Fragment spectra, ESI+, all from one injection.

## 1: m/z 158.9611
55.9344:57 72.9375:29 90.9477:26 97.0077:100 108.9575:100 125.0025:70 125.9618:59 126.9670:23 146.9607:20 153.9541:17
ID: Likely inorganic or metal-containing ion. Confidence 0.80. tR 330 s.

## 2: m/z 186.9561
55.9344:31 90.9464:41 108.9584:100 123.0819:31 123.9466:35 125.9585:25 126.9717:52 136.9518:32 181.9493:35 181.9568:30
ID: Likely inorganic or metal-containing ion. Confidence 0.65. tR 318 s.

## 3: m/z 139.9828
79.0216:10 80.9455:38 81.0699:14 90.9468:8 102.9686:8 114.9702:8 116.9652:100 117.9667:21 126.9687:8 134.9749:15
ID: Likely inorganic or metal-containing ion. Confidence 0.65. tR 324 s.

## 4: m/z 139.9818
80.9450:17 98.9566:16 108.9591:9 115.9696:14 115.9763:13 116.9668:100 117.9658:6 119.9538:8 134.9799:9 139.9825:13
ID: Likely inorganic or metal-containing ion. Confidence 0.80. tR 313 s.

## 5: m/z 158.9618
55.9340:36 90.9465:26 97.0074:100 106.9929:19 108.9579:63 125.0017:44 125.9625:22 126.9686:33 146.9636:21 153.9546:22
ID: Likely inorganic or metal-containing ion. Confidence 0.80. tR 318 s.

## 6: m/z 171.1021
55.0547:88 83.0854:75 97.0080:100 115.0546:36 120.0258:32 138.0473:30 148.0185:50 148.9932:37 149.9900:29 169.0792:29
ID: Composition C9H15O3+; not identified further. A better scan would help confirm this. Much of the strong signal is not assigned to this ion. tR 329 s.

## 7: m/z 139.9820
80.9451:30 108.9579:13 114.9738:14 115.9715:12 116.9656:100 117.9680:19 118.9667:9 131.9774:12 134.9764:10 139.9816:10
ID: Likely inorganic or metal-containing ion. Confidence 0.65. tR 307 s.

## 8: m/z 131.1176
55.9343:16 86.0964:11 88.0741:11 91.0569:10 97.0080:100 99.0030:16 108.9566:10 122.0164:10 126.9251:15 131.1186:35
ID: Ion formula probably C6H15N2O+. Much of the strong signal is not assigned to this ion. tR 310 s.

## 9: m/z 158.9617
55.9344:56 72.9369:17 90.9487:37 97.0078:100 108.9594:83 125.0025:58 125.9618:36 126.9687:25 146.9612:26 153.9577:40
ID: Likely inorganic or metal-containing ion. Confidence 0.80. tR 306 s.

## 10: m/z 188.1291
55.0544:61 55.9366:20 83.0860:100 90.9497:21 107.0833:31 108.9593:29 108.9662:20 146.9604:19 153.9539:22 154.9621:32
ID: Composition C9H18NO3+; not identified further. A better scan would help confirm this. Much of the strong signal is not assigned to this ion. tR 331 s.

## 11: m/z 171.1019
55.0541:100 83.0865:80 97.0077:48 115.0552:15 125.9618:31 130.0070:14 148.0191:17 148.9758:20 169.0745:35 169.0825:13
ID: Composition C9H15O3+; not identified further. tR 331 s.

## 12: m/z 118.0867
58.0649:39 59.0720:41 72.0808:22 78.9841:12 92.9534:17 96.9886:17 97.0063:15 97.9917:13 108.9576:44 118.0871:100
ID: Ion formula probably C5H12NO2+. tR 312 s.

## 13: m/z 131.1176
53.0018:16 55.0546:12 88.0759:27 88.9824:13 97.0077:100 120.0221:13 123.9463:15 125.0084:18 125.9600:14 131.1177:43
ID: Ion formula probably C6H15N2O+. Much of the strong signal is not assigned to this ion. tR 314 s.

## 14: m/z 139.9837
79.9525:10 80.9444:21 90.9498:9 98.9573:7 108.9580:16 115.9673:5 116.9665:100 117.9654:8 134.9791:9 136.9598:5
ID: Likely inorganic or metal-containing ion. Confidence 0.80. tR 309 s.

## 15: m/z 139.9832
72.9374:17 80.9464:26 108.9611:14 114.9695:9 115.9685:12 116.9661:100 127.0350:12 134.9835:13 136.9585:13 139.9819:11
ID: Likely inorganic or metal-containing ion. Confidence 0.65. tR 326 s.

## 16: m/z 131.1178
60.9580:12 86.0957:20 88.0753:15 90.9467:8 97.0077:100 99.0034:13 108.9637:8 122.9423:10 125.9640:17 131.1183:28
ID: Ion formula probably C6H15N2O+. Much of the strong signal is not assigned to this ion. tR 317 s.

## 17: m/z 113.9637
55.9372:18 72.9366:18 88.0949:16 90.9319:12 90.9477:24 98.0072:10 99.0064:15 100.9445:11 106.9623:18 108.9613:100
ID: Likely inorganic or metal-containing ion. Confidence 0.80. tR 319 s.

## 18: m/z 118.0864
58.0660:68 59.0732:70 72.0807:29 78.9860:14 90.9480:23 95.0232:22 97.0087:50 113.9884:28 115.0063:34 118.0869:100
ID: Composition C5H12NO2+; not identified further. tR 323 s.

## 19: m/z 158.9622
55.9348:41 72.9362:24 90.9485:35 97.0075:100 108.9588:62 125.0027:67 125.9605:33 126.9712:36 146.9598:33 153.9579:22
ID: Likely inorganic or metal-containing ion. Confidence 0.80. tR 331 s.

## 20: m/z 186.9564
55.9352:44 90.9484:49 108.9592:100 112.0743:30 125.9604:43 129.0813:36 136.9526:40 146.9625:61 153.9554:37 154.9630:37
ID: Likely inorganic or metal-containing ion. Confidence 0.65. tR 307 s.

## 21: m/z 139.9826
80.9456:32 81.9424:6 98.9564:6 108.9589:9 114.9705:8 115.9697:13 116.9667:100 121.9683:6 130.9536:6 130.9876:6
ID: Likely inorganic or metal-containing ion. Confidence 0.65. tR 308 s.

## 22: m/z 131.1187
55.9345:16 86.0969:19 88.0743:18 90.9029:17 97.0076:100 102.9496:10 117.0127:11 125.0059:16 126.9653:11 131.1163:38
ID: Neutral losses: CH3NO to 86.0969. Small ions: 86.0969 C5H12N+. Often a marker: 86.0969 (leucine or isoleucine immonium); isomers are possible. tR 323 s.

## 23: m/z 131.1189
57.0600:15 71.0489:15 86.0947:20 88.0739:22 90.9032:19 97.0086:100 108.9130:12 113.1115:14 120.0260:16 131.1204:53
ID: Not annotated. tR 324 s.

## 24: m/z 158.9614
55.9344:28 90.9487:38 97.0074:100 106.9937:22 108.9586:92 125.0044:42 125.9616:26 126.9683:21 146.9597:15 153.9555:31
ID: Likely inorganic or metal-containing ion. Confidence 0.80. tR 317 s.

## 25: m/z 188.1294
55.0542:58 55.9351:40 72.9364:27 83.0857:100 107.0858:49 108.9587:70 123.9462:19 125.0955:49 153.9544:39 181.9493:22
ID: Small ions: 83.0857 C6H11+, 55.0542 C4H7+. tR 332 s.

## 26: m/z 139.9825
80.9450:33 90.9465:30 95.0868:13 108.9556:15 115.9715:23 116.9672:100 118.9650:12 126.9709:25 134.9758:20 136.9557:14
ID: Likely inorganic or metal-containing ion. Confidence 0.65. tR 320 s.

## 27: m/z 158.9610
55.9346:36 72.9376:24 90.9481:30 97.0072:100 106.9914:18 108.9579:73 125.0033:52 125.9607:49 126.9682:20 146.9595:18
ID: Likely inorganic or metal-containing ion. Confidence 0.80. tR 329 s.

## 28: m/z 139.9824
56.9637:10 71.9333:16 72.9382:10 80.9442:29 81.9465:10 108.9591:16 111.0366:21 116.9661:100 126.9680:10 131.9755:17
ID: Likely inorganic or metal-containing ion. Confidence 0.65. tR 325 s.

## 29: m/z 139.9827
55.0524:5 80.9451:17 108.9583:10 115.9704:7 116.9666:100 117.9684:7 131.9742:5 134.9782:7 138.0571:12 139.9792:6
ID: Likely inorganic or metal-containing ion. Confidence 0.65. tR 312 s.

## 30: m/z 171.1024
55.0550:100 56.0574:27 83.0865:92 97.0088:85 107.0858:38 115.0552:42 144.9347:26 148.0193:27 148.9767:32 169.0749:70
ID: Composition C9H15O3+; not identified further. A better scan would help confirm this. Much of the strong signal is not assigned to this ion. tR 330 s.

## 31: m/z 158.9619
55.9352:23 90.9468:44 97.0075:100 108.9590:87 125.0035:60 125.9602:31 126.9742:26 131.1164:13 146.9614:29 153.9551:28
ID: Likely inorganic or metal-containing ion. Confidence 0.80. tR 319 s.

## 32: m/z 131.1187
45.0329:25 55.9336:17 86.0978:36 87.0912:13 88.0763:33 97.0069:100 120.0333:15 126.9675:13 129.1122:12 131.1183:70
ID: Neutral losses: CH3NO to 86.0978. Small ions: 88.0763 C4H10NO+, 87.0912 C4H11N2+, 45.0329 C2H5O+. tR 316 s.

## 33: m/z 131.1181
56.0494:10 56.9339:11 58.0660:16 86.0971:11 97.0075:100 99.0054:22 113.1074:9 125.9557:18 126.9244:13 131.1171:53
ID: Ion C6H15N2O+, likely [M+H]+ of C6H14N2O; structure open. Much of the strong signal is not assigned to this ion. tR 312 s.

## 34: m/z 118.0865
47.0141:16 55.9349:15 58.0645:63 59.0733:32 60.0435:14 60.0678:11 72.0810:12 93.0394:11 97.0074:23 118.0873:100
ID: Composition C5H12NO2+; not identified further. tR 324 s.

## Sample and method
Organism: Dictyotales
Mass spectrometer: UHPLC-ESI-MS qTof
Study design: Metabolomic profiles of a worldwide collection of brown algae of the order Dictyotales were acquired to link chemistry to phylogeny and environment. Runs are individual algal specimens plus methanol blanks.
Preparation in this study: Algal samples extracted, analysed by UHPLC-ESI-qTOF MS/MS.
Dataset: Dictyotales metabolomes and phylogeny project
